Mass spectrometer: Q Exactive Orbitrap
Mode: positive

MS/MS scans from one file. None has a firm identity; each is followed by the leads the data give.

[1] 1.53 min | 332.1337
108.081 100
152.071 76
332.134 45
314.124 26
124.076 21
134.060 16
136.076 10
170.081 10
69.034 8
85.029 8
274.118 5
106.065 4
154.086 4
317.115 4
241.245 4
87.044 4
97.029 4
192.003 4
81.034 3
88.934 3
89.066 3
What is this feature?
[M+H]+ of C14H21NO8; a weak lead is Pyridoxine + O-Hex, Cc1ncc(COC2OC(CO)C(O)C(O)C2O)c(CO)c1O or something close to it. (p = 0.68).
Candidates for C14H21NO8 [M+H]+, with the chance of each: Pyridoxine + O-Hex, Cc1ncc(COC2OC(CO)C(O)C(O)C2O)c(CO)c1O, p=0.24 | Cc1ncc(COCC2OC(O)C(O)C(O)C2O)c(CO)c1O, p=0.06 | Cc1ncc(COC2(CO)OC(CO)C(O)C2O)c(CO)c1O, p=0.04 | not listed, p=0.66
Peak formulas, by exact mass: m/z 332.134 C14H22NO8+ precursor | m/z 314.124 C14H20NO7+ | m/z 170.081 C8H12NO3+ | m/z 154.086 C8H12NO2+ | m/z 152.071 C8H10NO2+ | m/z 136.076 C8H10NO+ | m/z 134.060 C8H8NO+ | m/z 124.076 C7H10NO+ | m/z 108.081 C7H10N+ | m/z 106.065 C7H8N+ | m/z 85.029 C4H5O2+ | m/z 69.034 C4H5O+

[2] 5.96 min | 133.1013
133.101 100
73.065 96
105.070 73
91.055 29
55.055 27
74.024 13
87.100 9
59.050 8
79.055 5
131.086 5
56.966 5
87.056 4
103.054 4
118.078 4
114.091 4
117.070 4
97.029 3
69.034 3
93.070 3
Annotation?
The ion is C10H13+. (p = 0.93).
Peak formulas, by exact mass: m/z 133.101 C10H13+ precursor | m/z 105.070 C8H9+ | m/z 103.054 C8H7+ | m/z 91.055 C7H7+ | m/z 79.055 C6H7+ | m/z 55.055 C4H7+

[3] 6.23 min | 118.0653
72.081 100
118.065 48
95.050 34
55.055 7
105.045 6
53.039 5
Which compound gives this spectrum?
Best ion formula, uncertain: C8H8N+. The call may need more than this one scan. Much of the strong signal is not assigned to this ion.
